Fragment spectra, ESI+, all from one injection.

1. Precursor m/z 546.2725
{"peaks": {"371.258": [100, "C24H35O3+"], "353.247": [42, "C24H33O2+"], "372.261": 27, "105.034": [22, "C7H5O+"], "299.174": [21, "C15H25NO5+•"], "335.237": [13, "C24H31O+"], "354.251": 12, "60.045": 9, "107.049": [8, "C7H7O+"], "267.086": [6, "C13H15O6+"], "371.214": 5, "317.218": 4, "389.268": 4, "159.117": 4}}
What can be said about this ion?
Best ion formula, uncertain: C26H44NO9S+. Estimated probability 0.52. RT = 222 s

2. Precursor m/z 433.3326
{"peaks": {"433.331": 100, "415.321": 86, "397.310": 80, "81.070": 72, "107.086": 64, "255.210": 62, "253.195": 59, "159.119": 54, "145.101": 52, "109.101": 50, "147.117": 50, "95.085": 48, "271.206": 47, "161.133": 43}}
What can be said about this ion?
Losses from the precursor: H2O to 415.321, 2 H2O to 397.310. Fragments with one fitting formula: 161.133 C12H17+, 147.117 C11H15+, 145.101 C11H13+, 109.101 C8H13+, 107.086 C8H11+, 95.085 C7H11+, 81.070 C6H9+. RT = 216 s

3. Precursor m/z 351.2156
{"peaks": {"333.215": 100, "303.195": [81, "C19H27O3+ loss of CH4O2"], "209.133": 72, "269.189": [62, "C19H25O+ loss of CH6O4"], "287.199": [47, "C19H27O2+ loss of CH2O2 + H2O"], "211.148": 41, "95.085": [40, "C7H11+"], "257.189": [38, "C18H25O+ loss of C2H6O4"], "107.085": [37, "C8H11+"], "227.143": 37, "305.216": 36, "81.070": [35, "C6H9+"], "109.101": [33, "C8H13+"], "315.201": 33}}
Annotation?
C20H31O5+; most likely C20H30O5 as [M+H]+. No structure assigned. Estimated probability 0.90. RT = 212 s

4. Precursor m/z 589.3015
{"peaks": {"464.218": [100, "C26H30N3O5+"], "465.224": [82, "C26H31N3O5+•"], "466.232": [51, "C26H32N3O5+"], "348.207": [41, "C22H26N3O+"], "346.191": [41, "C22H24N3O+"], "589.301": [37, "C33H41N4O6+ (precursor)"], "299.138": [30, "C17H19N2O3+"], "406.212": [26, "C24H28N3O3+"], "333.183": 22, "421.236": 18, "343.165": [16, "C19H23N2O4+"], "392.197": [16, "C23H26N3O3+"], "301.154": [14, "C17H21N2O3+"], "347.194": 12}}
Annotation?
C33H41N4O6+; most likely C33H40N4O6 as [M+H]+. No structure assigned. Likely class: Tetrapyrroles and derivatives. Estimated probability 0.86. RT = 225 s.
Structure candidates for C33H40N4O6 [M+H]+, most likely first: CC=C1C(=CC2=NC(=Cc3[nH]c(CC4NC(=O)C(CC)=C4C)c(C)c3CCC(=O)O)C(CCC(=O)O)=C2C)NC(=O)C1C (in silico) (13%); other (87%)

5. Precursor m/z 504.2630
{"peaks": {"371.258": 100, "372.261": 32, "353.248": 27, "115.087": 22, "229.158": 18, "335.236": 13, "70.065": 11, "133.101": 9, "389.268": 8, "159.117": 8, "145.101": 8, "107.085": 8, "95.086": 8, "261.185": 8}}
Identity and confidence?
Composition C24H42NO8S+; not identified further. RT = 217 s

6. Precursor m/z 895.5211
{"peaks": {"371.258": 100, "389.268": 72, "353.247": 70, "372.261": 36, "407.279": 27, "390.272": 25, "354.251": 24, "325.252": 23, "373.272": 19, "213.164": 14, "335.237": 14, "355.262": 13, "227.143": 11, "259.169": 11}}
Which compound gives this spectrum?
No annotation. RT = 221 s

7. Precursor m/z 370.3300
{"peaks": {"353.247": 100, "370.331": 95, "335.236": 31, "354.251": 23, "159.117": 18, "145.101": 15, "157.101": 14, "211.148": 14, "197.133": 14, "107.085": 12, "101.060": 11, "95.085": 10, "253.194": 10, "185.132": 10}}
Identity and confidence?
Fragments with one fitting formula: 159.117 C12H15+, 157.101 C12H13+, 145.101 C11H13+, 107.085 C8H11+, 95.085 C7H11+. RT = 225 s

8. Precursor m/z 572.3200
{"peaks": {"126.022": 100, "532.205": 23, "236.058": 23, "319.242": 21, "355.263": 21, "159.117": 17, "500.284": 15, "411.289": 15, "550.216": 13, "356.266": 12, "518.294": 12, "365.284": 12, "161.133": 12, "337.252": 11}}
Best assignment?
Fragments with one fitting formula: 161.133 C12H17+, 159.117 C12H15+. RT = 214 s

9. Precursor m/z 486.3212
{"peaks": {"371.258": [100, "C24H35O3+"], "486.322": [94, "C29H44NO5+ (precursor)"], "353.247": [48, "C24H33O2+"], "372.262": 21, "335.236": [15, "C24H31O+"], "354.251": 12, "145.101": [8, "C11H13+"], "159.117": [8, "C12H15+"], "197.133": [7, "C15H17+"], "133.101": [6, "C10H13+"], "360.164": 6, "95.085": [6, "C7H11+"], "119.086": [6, "C9H11+"], "259.169": [6, "C17H23O2+"]}}
Annotation?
Best ion formula, uncertain: C29H44NO5+. Estimated probability 0.56. RT = 220 s

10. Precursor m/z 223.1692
{"peaks": {"223.169": [100, "C14H23O2+ (precursor)"], "93.070": [19, "C7H9+"], "79.054": [15, "C6H7+"], "177.164": [13, "C13H21+ loss of CH2O2"], "200.973": 10, "83.049": [10, "C5H7O+"], "155.975": 10, "81.070": [10, "C6H9+"], "111.044": [10, "C6H7O2+"], "107.086": [9, "C8H11+"], "178.123": 7, "177.957": 7, "67.054": [7, "C5H7+"], "55.055": [6, "C4H7+"]}}
Best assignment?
C14H23O2+; most likely C14H22O2 as [M+H]+. No structure assigned. Estimated probability 0.72. RT = 214 s

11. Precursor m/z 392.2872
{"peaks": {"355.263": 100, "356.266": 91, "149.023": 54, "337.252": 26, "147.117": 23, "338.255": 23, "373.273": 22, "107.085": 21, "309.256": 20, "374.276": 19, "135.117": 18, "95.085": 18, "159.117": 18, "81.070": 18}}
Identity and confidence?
Best ion formula, uncertain: C24H39O4+. Likely class: Steroids and steroid derivatives. What was isolated is the M+1 isotope of that ion. Estimated probability 0.89. RT = 226 s

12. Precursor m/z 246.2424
{"peaks": {"246.242": [100, "C14H32NO2+ (precursor)"], "124.087": 16, "88.076": 7, "106.086": 6, "228.232": [6, "C14H30NO+ loss of H2O"], "70.065": 4, "57.070": [3, "C4H9+"], "102.091": 2, "224.125": 2, "119.087": 1, "229.238": 1, "145.103": 1, "187.150": 1, "229.162": 1}}
Annotation?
Composition C14H32NO2+; not identified further. Likely class: Fatty Acyls. Estimated probability 1.00. RT = 225 s

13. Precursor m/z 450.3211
{"peaks": {"355.263": [100, "C24H35O2+ loss of C2H9NO3"], "373.273": [30, "C24H37O3+ loss of C2H7NO2"], "356.266": 29, "213.164": [11, "C16H21+"], "374.277": 9, "107.086": [8, "C8H11+"], "145.101": [7, "C11H13+"], "81.070": [7, "C6H9+"], "159.117": [7, "C12H15+"], "95.085": [7, "C7H11+"], "199.148": [6, "C15H19+"], "60.045": 6, "109.101": [5, "C8H13+"], "133.101": [5, "C10H13+"]}}
Identity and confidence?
Best ion formula, uncertain: C26H44NO5+. Estimated probability 0.50. RT = 226 s

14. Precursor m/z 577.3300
{"peaks": {"577.330": [100, "C31H49N2O6S+ (precursor)"], "126.022": [58, "C2H8NO3S+"], "337.251": 38, "560.442": 29, "452.316": [28, "C29H42NO3+"], "86.096": [25, "C5H12N+"], "462.267": [23, "C26H40NO4S+"], "319.242": 23, "100.076": [20, "C5H10NO+"], "430.333": [19, "C27H44NO3+"], "70.065": [18, "C4H8N+"], "412.322": 18, "209.132": 18, "542.430": 17}}
Identity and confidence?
Best ion formula, uncertain: C31H49N2O6S+. A better scan would help confirm this. Estimated probability 0.74. RT = 212 s

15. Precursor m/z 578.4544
{"peaks": {"578.453": [100, "C33H60N3O5+ (precursor)"], "126.024": 17, "100.077": 15, "86.098": [12, "C5H12N+"], "337.259": 12, "412.330": 11, "70.066": [11, "C4H8N+"], "560.443": [11, "C33H58N3O4+ loss of H2O"], "462.268": 10, "542.433": [10, "C33H56N3O3+ loss of 2 H2O"], "173.024": 9, "98.986": 8, "319.241": 8, "112.077": 7}}
What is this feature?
Best ion formula, uncertain: C33H60N3O5+. Likely class: Steroids and steroid derivatives. Estimated probability 0.89. RT = 213 s

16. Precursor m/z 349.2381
{"peaks": {"126.022": 100, "331.232": 45, "285.184": [42, "C19H25O2+ loss of C2H8O2"], "313.221": 39, "81.070": [37, "C6H9+"], "161.132": [34, "C12H17+"], "303.195": [33, "C19H27O3+ loss of C2H6O"], "95.085": [33, "C7H11+"], "147.117": [32, "C11H15+"], "109.101": [31, "C8H13+"], "149.133": [28, "C11H17+"], "107.086": [28, "C8H11+"], "285.122": 27, "119.086": [26, "C9H11+"]}}
Best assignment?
C21H33O4+; most likely C21H32O4 as [M+H]+. No structure assigned. Estimated probability 0.70. RT = 218 s.
Structure candidates for C21H32O4 [M+H]+, most likely first: Alfadolone, CC12CC(=O)C3C(CCC4CC(O)CCC43C)C1CCC2C(=O)CO (38%); CC(=O)C1(O)CCC2C3CCC4CC(O)CCC4(C)C3C(=O)CC21C (10%); other (52%)

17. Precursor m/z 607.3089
{"peaks": {"180.102": [100, "C10H14NO2+"], "303.169": [49, "C17H23N2O3+"], "301.154": [36, "C17H21N2O3+"], "317.149": [18, "C17H21N2O4+"], "124.076": [9, "C7H10NO+"], "302.157": 8, "86.097": [5, "C5H12N+"], "70.065": 4, "484.242": 3, "303.137": 3, "181.106": 3, "287.138": 3, "315.138": 3, "164.073": 3}}
What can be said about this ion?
C33H43N4O7+; most likely C33H42N4O7 as [M+H]+. No structure assigned. Likely class: Tetrapyrroles and derivatives. Estimated probability 0.75. RT = 214 s

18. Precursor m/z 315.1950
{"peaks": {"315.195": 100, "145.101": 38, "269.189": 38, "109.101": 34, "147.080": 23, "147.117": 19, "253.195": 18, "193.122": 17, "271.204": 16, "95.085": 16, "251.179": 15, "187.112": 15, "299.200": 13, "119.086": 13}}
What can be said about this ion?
Losses from the precursor: CO2 to 271.204, CH2O2 to 269.189, CH2O2 + H2O to 251.179. Fragments with one fitting formula: 147.117 C11H15+, 145.101 C11H13+, 119.086 C9H11+, 109.101 C8H13+, 95.085 C7H11+. RT = 212 s

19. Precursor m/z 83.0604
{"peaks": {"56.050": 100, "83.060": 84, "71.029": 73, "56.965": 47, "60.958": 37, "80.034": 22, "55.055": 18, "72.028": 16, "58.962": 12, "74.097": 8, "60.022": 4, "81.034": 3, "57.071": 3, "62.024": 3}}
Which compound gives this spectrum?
Composition C4H7N2+; not identified further. A better scan would help confirm this. RT = 214 s

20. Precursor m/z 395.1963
{"peaks": {"271.120": [100, "C16H17NO3+•"], "272.127": [83, "C16H18NO3+"], "395.197": [46, "C23H27N2O4+ (precursor)"], "124.076": [16, "C7H10NO+"], "273.130": 12, "226.122": [8, "C15H16NO+"], "120.081": [7, "C8H10N+"], "81.070": [6, "C6H9+"], "109.101": [5, "C8H13+"], "95.086": [5, "C7H11+"], "212.107": [5, "C14H14NO+"], "270.113": [5, "C16H16NO3+"], "107.086": [4, "C8H11+"], "159.117": [4, "C12H15+"]}}
Best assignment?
Best ion formula, uncertain: C23H27N2O4+. Estimated probability 0.81. RT = 224 s

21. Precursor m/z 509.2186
{"peaks": {"411.251": [100, "C24H36NaO4+ loss of H2O4S"], "100.076": 79, "429.261": [53, "C24H38NaO5+ loss of SO3"], "412.254": 30, "118.086": 19, "430.265": 15, "101.079": 7, "472.342": 7, "413.262": 7, "101.060": [6, "C5H9O2+"], "473.346": 6, "454.332": 4, "126.022": 4, "81.070": [4, "C6H9+"]}}
Best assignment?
C24H38NaO8S+; most likely C24H38O8S as [M+Na]+. No structure assigned. Likely class: Steroids and steroid derivatives. A better scan would help confirm this. Estimated probability 0.92. RT = 223 s.
Structure candidates for C24H38O8S [M+Na]+, most likely first: CC(CCC(=O)O)C1CCC2C3C(O)CC4CC(OS(=O)(=O)O)CCC4(C)C3CC(=O)C12C (in silico) (12%); CC(CCC(=O)O)C1CCC2C3C(OS(=O)(=O)O)CC4CC(=O)CCC4(C)C3CC(O)C12C (11%); CC(CCC(=O)O)C1CCC2C3C(=O)CC4CC(O)CCC4(C)C3CC(OS(=O)(=O)O)C12C (in silico) (3%); other (74%)

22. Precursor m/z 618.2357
{"peaks": {"148.004": 100, "520.271": [33, "C26H43NNaO6S+ loss of H2O4S"], "484.249": 14, "395.255": 12, "502.260": 9, "521.273": 8, "70.065": [7, "C4H8N+"], "86.096": [6, "C5H12N+"], "485.252": 5, "337.252": 4, "359.234": 4, "396.267": 3, "538.291": 3, "503.273": 3}}
Identity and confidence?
[M+Na]+ of C26H45NO10S2; a weak lead is 3-Sulfocholyltaurine, CC(CCC(=O)NCCS(=O)(=O)O)C1CCC2C3C(O)CC4CC(OS(=O)(=O)O)CCC4(C)C3CC(O)C12C or something close to it. Likely class: Steroids and steroid derivatives. Estimated probability 0.51. RT = 211 s.
Structure candidates for C26H45NO10S2 [M+Na]+, most likely first: 3-Sulfocholyltaurine, CC(CCC(=O)NCCS(=O)(=O)O)C1CCC2C3C(O)CC4CC(OS(=O)(=O)O)CCC4(C)C3CC(O)C12C (14%); CC(CCC(=O)NCCS(=O)(=O)O)C1CCC2C3C(OS(=O)(=O)O)CC4CC(O)CCC4(C)C3CC(O)C12C (9%); CC(CCC(=O)NCCS(=O)(=O)O)C1CCC2C3C(OS(=O)(=O)O)C(O)C4CC(O)CCC4(C)C3CCC12C (7%); other (70%)

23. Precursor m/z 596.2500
{"peaks": {"126.022": [100, "C2H8NO3S+"], "462.267": [96, "C22H40NO9+"], "337.252": [85, "C24H33O+"], "319.241": [37, "C24H31+"], "463.272": 37, "227.143": [33, "C16H19O+"], "209.133": [31, "C16H17+"], "208.064": [29, "C7H14NO4S+"], "464.280": 20, "338.255": 19, "199.148": [19, "C15H19+"], "480.280": 17, "213.164": [15, "C16H21+"], "227.183": [14, "C14H27S+"]}}
What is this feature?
[M+H]+ of C26H45NO10S2; a weak lead is 3-Sulfocholyltaurine, CC(CCC(=O)NCCS(=O)(=O)O)C1CCC2C3C(O)CC4CC(OS(=O)(=O)O)CCC4(C)C3CC(O)C12C or something close to it. Likely class: Steroids and steroid derivatives. Estimated probability 0.52. RT = 224 s.
Structure candidates for C26H45NO10S2 [M+H]+, most likely first: 3-Sulfocholyltaurine, CC(CCC(=O)NCCS(=O)(=O)O)C1CCC2C3C(O)CC4CC(OS(=O)(=O)O)CCC4(C)C3CC(O)C12C (17%); CC(CCC(=O)NCCS(=O)(=O)O)C1CCC2C3C(OS(=O)(=O)O)CC4CC(O)CCC4(C)C3CC(O)C12C (9%); CC(CCC(=O)NCCS(=O)(=O)O)C1CCC2C3C(OS(=O)(=O)O)C(O)C4CC(O)CCC4(C)C3CCC12C (5%); other (69%)

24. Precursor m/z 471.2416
{"peaks": {"355.263": 100, "301.154": 42, "453.231": [36, "C24H37O6S+ loss of H2O"], "147.117": [32, "C11H15+"], "356.266": 31, "133.101": [30, "C10H13+"], "159.117": [28, "C12H15+"], "107.086": [27, "C8H11+"], "161.132": [26, "C12H17+"], "145.101": [22, "C11H13+"], "119.086": [21, "C9H11+"], "213.164": [21, "C16H21+"], "95.085": [20, "C7H11+"], "302.157": 19}}
What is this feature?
Best ion formula, uncertain: C24H39O7S+. Likely class: Steroids and steroid derivatives. Estimated probability 0.74. RT = 223 s

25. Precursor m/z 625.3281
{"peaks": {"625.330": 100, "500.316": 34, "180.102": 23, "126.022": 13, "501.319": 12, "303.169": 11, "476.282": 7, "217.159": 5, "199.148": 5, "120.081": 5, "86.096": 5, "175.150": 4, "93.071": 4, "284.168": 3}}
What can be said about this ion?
Fragments with one fitting formula: 120.081 C8H10N+, 93.071 C7H9+, 86.096 C5H12N+. RT = 225 s

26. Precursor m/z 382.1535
{"peaks": {"250.112": [100, "C11H16N5S+ from *n1cnc2c(NCC=C(C)C)nc(SC)nc21"], "182.050": [68, "C6H8N5S+"], "382.154": [43, "C16H24N5O4S+ (precursor)"], "194.050": [29, "C7H8N5S+"], "251.114": 16, "301.180": 5, "183.053": 4, "195.053": 4, "252.107": 4, "347.186": 3, "167.106": 3, "147.117": 3, "69.070": 3, "283.168": 3}}
Which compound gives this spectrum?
[M+H]+ of C16H23N5O4S, probably CSc1nc(NCC=C(C)C)c2ncn(C3OC(CO)C(O)C3O)c2n1. Likely class: Purine nucleosides. Estimated probability 0.74. RT = 224 s.
Structure candidates for C16H23N5O4S [M+H]+, most likely first: CSc1nc(NCC=C(C)C)c2ncn(C3OC(CO)C(O)C3O)c2n1 (74%); other (26%)

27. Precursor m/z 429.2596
{"peaks": {"429.261": [100, "C24H38NaO5+ (precursor)"], "165.091": [10, "C10H13O2+"], "166.095": 3, "413.306": 2, "95.086": [2, "C7H11+"], "395.295": 1, "159.117": [1, "C12H15+"], "76.040": 1, "147.117": [1, "C11H15+"], "371.257": 1, "145.101": [1, "C11H13+"], "107.085": [1, "C8H11+"], "253.195": [1, "C19H25+"], "109.101": [1, "C8H13+"]}}
What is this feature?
C24H38NaO5+; most likely C24H38O5 as [M+Na]+. No structure assigned. A better scan would help confirm this. Estimated probability 0.82. RT = 219 s.
Structure candidates for C24H38O5 [M+Na]+, most likely first: 3alpha,6beta,7beta-Trihydroxy-5beta-chol-22-en-24-oic Acid, CC(C=CC(=O)O)C1CCC2C3C(O)C(O)C4CC(O)CCC4(C)C3CCC12C (5%); 3-Dehydrocholic acid, CC(CCC(=O)O)C1CCC2C3C(O)CC4CC(=O)CCC4(C)C3CC(O)C12C (5%); other (90%)

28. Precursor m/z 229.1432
{"peaks": {"147.117": [100, "C11H15+ loss of CH6O4"], "229.143": [96, "C12H21O4+ (precursor)"], "165.127": [48, "C11H17O+ loss of CH2O2 + H2O"], "81.070": [26, "C6H9+"], "175.112": [24, "C12H15O+ loss of 3 H2O"], "123.117": [21, "C9H15+"], "157.101": [17, "C12H13+ loss of H8O4"], "119.086": [16, "C9H11+"], "105.070": [16, "C8H9+"], "148.120": 13, "121.101": [12, "C9H13+"], "91.054": [10, "C7H7+"], "193.122": [9, "C12H17O2+ loss of 2 H2O"], "107.085": [8, "C8H11+"]}}
Annotation?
Probably FA 12:2;O2, C12H20O4, as [M+H]+. Estimated probability 0.77. RT = 215 s

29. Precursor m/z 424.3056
{"peaks": {"371.258": [100, "C24H35O3+ loss of 2 H2O + NH3"], "353.247": [83, "C24H33O2+ loss of H9NO3"], "389.268": [57, "C24H37O4+ loss of H2O + NH3"], "372.261": 32, "325.252": [27, "C23H33O+ loss of CH9NO4"], "213.164": [25, "C16H21+"], "354.251": 25, "390.272": 18, "335.236": [17, "C24H31O+ loss of H11NO4"], "407.279": [15, "C24H39O5+ loss of NH3"], "231.174": [14, "C16H23O+"], "227.143": [13, "C16H19O+"], "245.153": 13, "259.169": 13}}
What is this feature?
[M+NH4]+ of C24H38O5; probably 3-alpha-7-beta-12-keto, CC(CCC(=O)O)C1CCC2C3C(O)CC4CC(O)CCC4(C)C3CC(=O)C12C or a near isomer. Likely class: Steroids and steroid derivatives. Estimated probability 0.85. RT = 219 s.
Structure candidates for C24H38O5 [M+NH4]+, most likely first: 3-alpha-7-beta-12-keto, CC(CCC(=O)O)C1CCC2C3C(O)CC4CC(O)CCC4(C)C3CC(=O)C12C (47%); CC(CCC(=O)O)C1CCC2C3C(=O)C(O)C4CC(O)CCC4(C)C3CCC12C (5%); 3alpha,12beta-Dihydroxy-11-oxo-5beta-cholan-24-oic Acid, CC(CCC(=O)O)C1CCC2C3CCC4CC(O)CCC4(C)C3C(=O)C(O)C12C (4%); CC(CCC(=O)O)C1CCC2C3OC(=O)CC4CC(O)CCC4(C)C3CCC12C (3%); CC(CCC(=O)O)C1CC(=O)C2C3CCC4CC(O)CCC4(C)C3CC(O)C12C (3%); other (38%)

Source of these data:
Organism or sample type: Mus musculus
MS platform: Q Exactive
Run details: method: RPLC positive mode Q Exactive; medium: high-fat diet; time: age 14 weeks; treatment: air (control); material: feces; health: healthy; genotype: Ldlr knockout
Title: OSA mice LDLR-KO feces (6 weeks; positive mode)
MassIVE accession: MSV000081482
